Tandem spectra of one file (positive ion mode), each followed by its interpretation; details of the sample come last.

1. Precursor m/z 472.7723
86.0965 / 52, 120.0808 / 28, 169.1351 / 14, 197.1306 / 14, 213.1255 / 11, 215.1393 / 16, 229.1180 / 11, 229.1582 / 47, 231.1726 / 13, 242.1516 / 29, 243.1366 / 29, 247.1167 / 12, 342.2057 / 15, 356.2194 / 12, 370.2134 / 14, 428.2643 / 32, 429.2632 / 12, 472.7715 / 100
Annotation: Low-mass fragments fit 86.0965 C5H12N+. Retention time: 3.0 min.

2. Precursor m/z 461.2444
86.0959 / 30 [C5H12N+], 110.0711 / 7 [C5H8N3+], 116.0710 / 8 [C5H10NO2+], 120.0816 / 19 [C8H10N+], 136.0775 / 8 [C8H10NO+], 157.1011 / 16 [C12H13+], 201.1222 / 8, 205.1031 / 13, 215.1400 / 10 [C10H19N2O3+], 229.1202 / 14 [C10H17N2O4+], 229.1566 / 100 [C11H21N2O3+], 230.1594 / 12, 231.1752 / 8 [C16H23O+], 263.1500 / 6, 458.2867 / 11, 459.2308 / 10, 459.2711 / 14, 461.2456 / 35 [precursor]
Annotation: Ion C20H37N4O6S+, likely [M+H]+ of C20H36N4O6S; structure open. Likely class: Carboxylic acids and derivatives. Retention time: 3.1 min.
Candidates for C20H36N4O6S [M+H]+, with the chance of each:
CCC(C)C(NC(=O)C1CCCN1C(=O)C(CCSC)NC(=O)C(N)C(C)O)C(=O)O (in silico): 0.08
CSCCC(NC(=O)C(N)C(C)O)C(=O)N1CCCC1C(=O)NC(CC(C)C)C(=O)O (in silico): 0.03
something else: 0.89

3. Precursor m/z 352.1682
86.0964 / 19 [C5H12N+], 116.0711 / 6 [C5H10NO2+], 120.0815 / 100 [C8H10N+], 121.0865 / 10, 132.1035 / 6 [C6H14NO2+], 147.1216 / 6, 157.1364 / 21, 159.0917 / 6 [C10H11N2+], 185.1295 / 18, 188.0761 / 19, 191.1187 / 16 [C11H15N2O+], 192.1245 / 5, 203.1412 / 6, 205.0983 / 12 [C11H13N2O2+], 219.1160 / 44, 220.1190 / 6, 350.2133 / 25, 352.1675 / 23 [precursor]
Annotation: Tentatively H-phe-trp-oh, NC(Cc1ccccc1)C(=O)NC(Cc1c[nH]c2ccccc12)C(=O)O or a related isomer (C20H21N3O3, [M+H]+). Likely class: Carboxylic acids and derivatives. Retention time: 3.0 min.
Candidates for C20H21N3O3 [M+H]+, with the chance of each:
H-phe-trp-oh, NC(Cc1ccccc1)C(=O)NC(Cc1c[nH]c2ccccc12)C(=O)O: 0.63
Trp-Phe, NC(Cc1c[nH]c2ccccc12)C(=O)NC(Cc1ccccc1)C(=O)O: 0.04
something else: 0.33

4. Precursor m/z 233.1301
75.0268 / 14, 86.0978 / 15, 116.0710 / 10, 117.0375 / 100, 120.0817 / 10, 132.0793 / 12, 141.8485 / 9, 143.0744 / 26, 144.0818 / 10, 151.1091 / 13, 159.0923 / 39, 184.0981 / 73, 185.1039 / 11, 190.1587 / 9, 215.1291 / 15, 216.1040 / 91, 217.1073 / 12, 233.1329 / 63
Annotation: Precursor loses NH3 to 216.1040. Low-mass fragments fit 144.0818 C10H10N+, 120.0817 C8H10N+, 86.0978 C5H12N+. Retention time: 2.9 min.

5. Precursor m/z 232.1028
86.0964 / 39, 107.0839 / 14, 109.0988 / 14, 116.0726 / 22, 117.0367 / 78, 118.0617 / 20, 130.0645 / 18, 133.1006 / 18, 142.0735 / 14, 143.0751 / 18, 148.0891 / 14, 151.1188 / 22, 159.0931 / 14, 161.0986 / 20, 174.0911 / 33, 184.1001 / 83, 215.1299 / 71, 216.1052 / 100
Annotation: Precursor loses CH4S to 184.1001. Low-mass fragments fit 116.0726 C5H10NO2+. Retention time: 2.9 min.

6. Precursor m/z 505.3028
86.0962 / 5 [C5H12N+], 119.0507 / 1, 120.0803 / 2, 136.0767 / 11 [C8H10NO+], 137.0787 / 1, 213.1233 / 1, 229.1565 / 100 [C11H21N2O3+], 230.1597 / 11, 249.1610 / 6 [C14H21N2O2+], 250.1647 / 1, 277.1590 / 2, 392.2152 / 2, 502.2619 / 1, 503.2576 / 1, 505.3020 / 13 [precursor]
Annotation: Tentatively CCC(C)C(NC(=O)C1CCCN1C(=O)C(NC(=O)C(N)Cc1ccc(O)cc1)C(C)CC)C(=O)O or a related isomer (C26H40N4O6, [M+H]+). Likely class: Polypeptides. Retention time: 3.1 min.
Candidates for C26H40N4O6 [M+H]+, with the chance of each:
CCC(C)C(NC(=O)C1CCCN1C(=O)C(NC(=O)C(N)Cc1ccc(O)cc1)C(C)CC)C(=O)O: 0.38
CCC(C)C(NC(=O)C1CCCN1C(=O)C(CC(C)C)NC(=O)C(N)Cc1ccc(O)cc1)C(=O)O (in silico): 0.03
CCC(C)C(NC(=O)C(N)Cc1ccc(O)cc1)C(=O)N1CCCC1C(=O)NC(CC(C)C)C(=O)O (in silico): 0.03
something else: 0.56

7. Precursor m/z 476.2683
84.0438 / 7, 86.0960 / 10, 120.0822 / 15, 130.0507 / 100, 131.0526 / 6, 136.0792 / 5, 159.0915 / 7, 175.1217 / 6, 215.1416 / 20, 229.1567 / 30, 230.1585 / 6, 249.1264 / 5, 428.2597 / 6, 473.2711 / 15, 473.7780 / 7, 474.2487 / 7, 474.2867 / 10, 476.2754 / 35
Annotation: Low-mass fragments fit 130.0507 C5H8NO3+, 120.0822 C8H10N+, 86.0960 C5H12N+. Retention time: 3.2 min.

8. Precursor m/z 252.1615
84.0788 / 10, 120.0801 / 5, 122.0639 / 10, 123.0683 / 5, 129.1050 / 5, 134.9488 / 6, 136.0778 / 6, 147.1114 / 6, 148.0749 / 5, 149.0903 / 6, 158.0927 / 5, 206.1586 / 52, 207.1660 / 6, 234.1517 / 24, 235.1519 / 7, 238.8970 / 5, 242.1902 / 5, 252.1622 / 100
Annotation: Ion C14H22NO3+, likely [M+H]+ of C14H21NO3; structure open. Retention time: 3.0 min.

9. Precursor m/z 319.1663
84.0797 / 12, 86.0972 / 40 [C5H12N+], 110.0706 / 12, 116.0714 / 12 [C5H10NO2+], 132.1014 / 8 [C6H14NO2+], 138.0987 / 7, 159.0944 / 7, 170.0644 / 7, 205.1482 / 10, 231.1155 / 11 [C13H15N2O2+ (loss of C4H8O2)], 241.0953 / 8, 246.1386 / 27, 256.1551 / 13, 257.1688 / 11, 258.1668 / 9, 294.1812 / 9, 301.1589 / 47 [C17H21N2O3+ (loss of H2O)], 319.1670 / 100 [precursor]
Annotation: Ion C17H23N2O4+, likely [M+H]+ of C17H22N2O4; structure open. A better scan would help confirm this. Retention time: 3.2 min.

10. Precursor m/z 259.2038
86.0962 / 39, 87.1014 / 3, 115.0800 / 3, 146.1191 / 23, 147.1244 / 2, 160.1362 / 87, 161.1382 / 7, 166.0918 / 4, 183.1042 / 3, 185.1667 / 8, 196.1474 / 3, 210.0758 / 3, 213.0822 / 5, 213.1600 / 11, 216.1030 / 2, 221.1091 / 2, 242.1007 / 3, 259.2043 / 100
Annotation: Ion formula C13H27N2O3+; adduct and structure open. A better scan would help confirm this. Retention time: 3.2 min.

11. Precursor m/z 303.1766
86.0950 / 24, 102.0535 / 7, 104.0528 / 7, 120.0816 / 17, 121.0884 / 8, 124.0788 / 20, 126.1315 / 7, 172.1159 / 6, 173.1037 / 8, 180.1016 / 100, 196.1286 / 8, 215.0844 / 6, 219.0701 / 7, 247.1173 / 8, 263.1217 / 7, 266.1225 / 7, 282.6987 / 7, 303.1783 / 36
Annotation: No confident match or formula. Retention time: 3.2 min.

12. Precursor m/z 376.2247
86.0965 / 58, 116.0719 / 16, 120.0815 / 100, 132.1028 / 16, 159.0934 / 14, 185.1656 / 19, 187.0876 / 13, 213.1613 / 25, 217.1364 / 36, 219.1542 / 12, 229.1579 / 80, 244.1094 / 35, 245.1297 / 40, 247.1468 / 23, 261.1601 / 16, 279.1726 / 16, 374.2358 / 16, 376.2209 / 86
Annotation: Candidate ion formulas, none certain: C20H30N3O4+ 0.60. If right, neutral C20H29N3O4, [M+H]+. If C20H30N3O4+: main product ions: 279.1726 C15H23N2O3+, 261.1601 C15H21N2O2+, 247.1468 C14H19N2O2+, 245.1297 C14H17N2O2+, 244.1094 C13H14N3O2+, 217.1364 C13H17N2O+, 213.1613 C11H21N2O2+, 187.0876 C11H11N2O+, 185.1656 C10H21N2O+, 159.0934 C10H11N2+, 132.1028 C6H14NO2+, 120.0815 C8H10N+, 116.0719 C5H10NO2+, 86.0965 C5H12N+. Retention time: 3.1 min.

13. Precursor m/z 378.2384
86.0956 / 55 [C5H12N+], 120.0821 / 68 [C8H10N+], 178.0918 / 16, 180.1016 / 21 [C10H14NO2+], 185.1668 / 19 [C10H21N2O+], 207.1157 / 14 [C11H15N2O2+], 213.1633 / 37 [C16H21+], 217.1347 / 14 [C13H17N2O+], 219.1509 / 27 [C13H19N2O+], 220.1512 / 20, 229.1549 / 54 [C11H21N2O3+], 230.1213 / 19, 233.1675 / 14 [C14H21N2O+], 247.1442 / 48 [C14H19N2O2+], 263.1408 / 15 [C14H19N2O3+], 335.2028 / 14, 376.1795 / 20, 376.2265 / 100
Annotation: Ion C20H32N3O4+, likely [M+H]+ of C20H31N3O4; structure open. A better scan would help confirm this. Retention time: 3.2 min.

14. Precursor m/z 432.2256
86.0963 / 100 [C5H12N+], 120.0821 / 46 [C8H10N+], 129.1024 / 30 [C6H13N2O+], 130.0679 / 21, 132.1035 / 29 [C6H14NO2+], 143.1195 / 38 [C7H15N2O+], 144.0824 / 31 [C10H10N+], 159.0936 / 90 [C10H11N2+], 169.0989 / 42 [C8H13N2O2+], 171.1134 / 28 [C8H15N2O2+], 201.1254 / 35 [C9H17N2O3+], 219.1380 / 53 [C14H19O2+], 229.1585 / 38, 231.1719 / 22 [C11H23N2O3+], 245.0952 / 48 [C13H13N2O3+], 262.1216 / 45, 316.1666 / 28 [C17H22N3O3+], 432.2299 / 35 [precursor]
Annotation: Ion C21H30N5O5+, likely [M+H]+ of C21H29N5O5; structure open. Likely class: Polypeptides. A better scan would help confirm this. Retention time: 3.0 min.

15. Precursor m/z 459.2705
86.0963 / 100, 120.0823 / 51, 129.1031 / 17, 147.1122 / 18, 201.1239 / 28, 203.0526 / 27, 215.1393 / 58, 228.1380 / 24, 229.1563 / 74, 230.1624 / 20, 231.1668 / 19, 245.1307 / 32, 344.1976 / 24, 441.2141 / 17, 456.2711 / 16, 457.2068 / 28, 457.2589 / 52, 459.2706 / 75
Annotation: Low-mass fragments fit 147.1122 C6H15N2O2+, 120.0823 C8H10N+, 86.0963 C5H12N+. Retention time: 3.0 min.

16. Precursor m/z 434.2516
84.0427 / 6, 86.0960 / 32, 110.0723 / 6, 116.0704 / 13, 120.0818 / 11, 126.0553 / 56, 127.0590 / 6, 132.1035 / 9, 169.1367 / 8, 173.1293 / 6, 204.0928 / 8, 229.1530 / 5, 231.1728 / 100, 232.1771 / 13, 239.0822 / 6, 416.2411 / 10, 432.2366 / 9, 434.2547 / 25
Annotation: Precursor loses H2O to 416.2411, C8H13NO5 to 231.1728. Low-mass fragments fit 132.1035 C6H14NO2+, 120.0818 C8H10N+, 116.0704 C5H10NO2+, 86.0960 C5H12N+. Retention time: 3.1 min.

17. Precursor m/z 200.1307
85.0636 / 6, 86.0958 / 14 [C5H12N+], 116.0714 / 75 [C5H10NO2+ (loss of C5H8O)], 117.0760 / 8, 120.0813 / 5 [C8H10N+ (loss of C2H8O3)], 154.1210 / 12, 155.1072 / 10 [C9H15O2+ (loss of CH3NO)], 159.0883 / 6, 173.1138 / 6, 175.1209 / 16, 177.0520 / 7, 178.1138 / 6, 181.0939 / 6, 182.1155 / 5, 188.0732 / 7, 188.1265 / 7, 197.1244 / 16, 200.1311 / 100 [precursor]
Annotation: Tentative composition C10H18NO3+. Likely class: Carboxylic acids and derivatives. Retention time: 3.0 min.

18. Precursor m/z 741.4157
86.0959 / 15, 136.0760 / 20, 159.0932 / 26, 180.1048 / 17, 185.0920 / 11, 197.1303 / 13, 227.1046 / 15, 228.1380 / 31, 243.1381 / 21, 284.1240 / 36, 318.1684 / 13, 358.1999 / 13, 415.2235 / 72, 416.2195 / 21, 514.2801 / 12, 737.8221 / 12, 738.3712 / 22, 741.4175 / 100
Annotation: Low-mass fragments fit 86.0959 C5H12N+. Retention time: 3.2 min.

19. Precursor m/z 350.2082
84.0453 / 10 [C4H6NO+], 86.0960 / 45 [C5H12N+], 110.0725 / 19 [C5H8N3+], 120.0818 / 100 [C8H10N+], 121.0838 / 12, 129.1057 / 13, 146.0692 / 9, 157.1326 / 31, 166.0897 / 17, 185.1322 / 35 [C14H17+], 191.1221 / 24, 203.1387 / 24 [C9H19N2O3+], 219.1137 / 40 [C12H15N2O2+], 220.1113 / 11, 283.1458 / 9 [C17H19N2O2+ (loss of CH9NO2)], 331.1875 / 14, 348.1434 / 10, 348.2018 / 16
Annotation: Ion C18H28N3O4+, likely [M+H]+ of C18H27N3O4; structure open. Retention time: 3.1 min.
Candidates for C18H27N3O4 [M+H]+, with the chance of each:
Ala-Leu-Phe, CC(C)CC(NC(=O)C(C)N)C(=O)NC(Cc1ccccc1)C(=O)O: 0.14
Leu-Ala-Phe, CC(C)CC(N)C(=O)NC(C)C(=O)NC(Cc1ccccc1)C(=O)O: 0.11
Phe-Ala-Leu, CC(C)CC(NC(=O)C(C)NC(=O)C(N)Cc1ccccc1)C(=O)O: 0.06
Ala-Phe-Leu, CC(C)CC(NC(=O)C(Cc1ccccc1)NC(=O)C(C)N)C(=O)O: 0.05
Ile-Ala-Phe, CCC(C)C(N)C(=O)NC(C)C(=O)NC(Cc1ccccc1)C(=O)O: 0.04
something else: 0.60

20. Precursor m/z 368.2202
86.0959 / 45 [C5H12N+], 110.0739 / 19, 112.0763 / 55 [C6H10NO+], 116.0723 / 31 [C5H10NO2+], 120.0818 / 30 [C8H10N+], 129.0995 / 12, 140.0718 / 100 [C7H10NO2+], 147.1132 / 10 [C6H15N2O2+], 166.0863 / 23 [C9H12NO2+], 173.1299 / 51 [C8H17N2O2+], 201.1259 / 57 [C9H17N2O3+], 207.1124 / 13 [C11H15N2O2+], 219.1351 / 25 [C9H19N2O4+], 225.1633 / 23 [C17H21+], 235.1105 / 23 [C12H15N2O3+], 253.1572 / 91 [C13H21N2O3+], 366.2256 / 22, 368.2168 / 26 [precursor]
Annotation: Ion C18H30N3O5+, likely [M+H]+ of C18H29N3O5; structure open. Likely class: Polypeptides. Retention time: 3.0 min.
Candidates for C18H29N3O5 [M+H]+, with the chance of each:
CCC(C)C(NC(=O)C1CCCN1C(C)=O)C(=O)N1CCCC1C(=O)O (in silico): 0.13
CC(=O)N1CCCC1C(=O)NC(CC(C)C)C(=O)N1CCCC1C(=O)O (in silico): 0.06
something else: 0.81

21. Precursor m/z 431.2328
86.0963 / 100 [C5H12N+], 116.0714 / 29 [C5H10NO2+], 120.0816 / 78 [C8H10N+], 130.0665 / 33 [C9H8N+], 141.1026 / 35 [C7H13N2O+], 159.0929 / 54 [C10H11N2+], 169.1005 / 47, 173.1289 / 31 [C8H17N2O2+], 213.1615 / 36 [C11H21N2O2+], 215.1436 / 26 [C15H19O+], 229.1561 / 62 [C11H21N2O3+], 245.0927 / 37 [C13H13N2O3+], 262.1207 / 47 [C13H16N3O3+], 263.1393 / 29 [C14H19N2O3+], 316.1693 / 39, 429.2633 / 25, 429.3075 / 27, 431.2305 / 83 [precursor]
Annotation: Tentative composition C22H31N4O5+. A better scan would help confirm this. Retention time: 3.0 min.

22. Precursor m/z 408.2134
86.0951 / 28, 113.0722 / 8 [C5H9N2O+], 116.0720 / 22 [C5H10NO2+], 120.0820 / 100 [C8H10N+], 129.1034 / 10 [C6H13N2O+], 136.0772 / 38 [C8H10NO+], 215.1391 / 9 [C10H19N2O3+], 243.1385 / 19 [C16H19O2+], 249.1268 / 14, 249.1599 / 29 [C14H21N2O2+], 251.1355 / 7, 277.1187 / 49 [C14H17N2O4+], 277.1545 / 25 [C15H21N2O3+], 278.1315 / 10 [C17H16N3O+], 278.1595 / 11, 406.2100 / 12, 406.2465 / 10, 408.2171 / 42 [precursor]
Annotation: Tentatively Phe-Leu-Glu, CC(C)CC(NC(=O)C(N)Cc1ccccc1)C(=O)NC(CCC(=O)O)C(=O)O or a related isomer (C20H29N3O6, [M+H]+). Retention time: 3.1 min.

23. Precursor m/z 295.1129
85.0077 / 6, 86.0959 / 6 [C5H12N+], 102.0371 / 18 [C4H8NS+], 116.0709 / 6 [C5H10NO2+], 120.0818 / 19 [C8H10N+], 129.1062 / 3, 146.0972 / 10 [C10H12N+], 154.1233 / 24 [C9H16NO+], 166.0863 / 21 [C9H12NO2+], 167.0901 / 4, 170.0647 / 3 [C8H12NOS+], 182.1188 / 48 [C10H16NO2+], 192.1037 / 14 [C11H14NO2+], 206.0677 / 10, 215.1431 / 4, 249.1092 / 6, 253.0855 / 3, 295.1129 / 100 [precursor]
Annotation: Ion C14H19N2O3S+, likely [M+H]+ of C14H18N2O3S; structure open. Likely class: Carboxylic acids and derivatives. Retention time: 3.1 min.
Candidates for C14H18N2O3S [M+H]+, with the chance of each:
CC1NC(C(=O)NC(Cc2ccccc2)C(=O)O)CS1: 0.47
something else: 0.53

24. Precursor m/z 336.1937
86.0954 / 26, 110.0727 / 3, 120.0819 / 100 [C8H10N+], 121.0871 / 3, 129.1047 / 4, 132.1032 / 9 [C6H14NO2+], 135.0932 / 4, 136.0748 / 4, 147.1146 / 4, 177.1033 / 26 [C10H13N2O+], 178.1108 / 4, 189.1243 / 10 [C8H17N2O3+], 192.1403 / 5 [C12H18NO+], 205.0994 / 30 [C11H13N2O2+], 272.1687 / 4, 288.1685 / 4, 334.1366 / 4, 334.1691 / 26
Annotation: Ion C17H26N3O4+, likely [M+H]+ of C17H25N3O4; structure open. Retention time: 3.0 min.
Candidates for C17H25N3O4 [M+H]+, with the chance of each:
Gly-Phe-Leu, CC(C)CC(NC(=O)C(Cc1ccccc1)NC(=O)CN)C(=O)O: 0.19
Gly-Phe-Ile, CCC(C)C(NC(=O)C(Cc1ccccc1)NC(=O)CN)C(=O)O: 0.09
something else: 0.72

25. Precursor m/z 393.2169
86.0966 / 98 [C5H12N+], 88.0397 / 41 [C3H6NO2+], 116.0721 / 74 [C5H10NO2+], 120.0821 / 100 [C8H10N+], 129.1019 / 66 [C6H13N2O+], 130.0677 / 53, 132.1025 / 49 [C6H14NO2+], 136.0763 / 35 [C8H10NO+], 143.1181 / 33 [C7H15N2O+], 146.0990 / 33, 166.0871 / 58 [C9H12NO2+], 200.1411 / 35 [C9H18N3O2+], 201.1269 / 35, 223.1096 / 65 [C11H15N2O3+], 234.1260 / 47 [C12H16N3O2+], 235.1099 / 45 [C12H15N2O3+], 262.1219 / 34, 393.2139 / 66 [precursor]
Annotation: Tentative composition C19H29N4O5+. A better scan would help confirm this. Retention time: 2.9 min.

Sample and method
Species: Mus musculus
Instrument: maXis
Material: feces
Extract: ethanol-water (9:1)
Treatment: high-fat diet
Time: 11 months
Antibiotics: none
Genotype: Cd8a knockout
Strain: C57Bl/6
Health: obese, CD8KO
Method: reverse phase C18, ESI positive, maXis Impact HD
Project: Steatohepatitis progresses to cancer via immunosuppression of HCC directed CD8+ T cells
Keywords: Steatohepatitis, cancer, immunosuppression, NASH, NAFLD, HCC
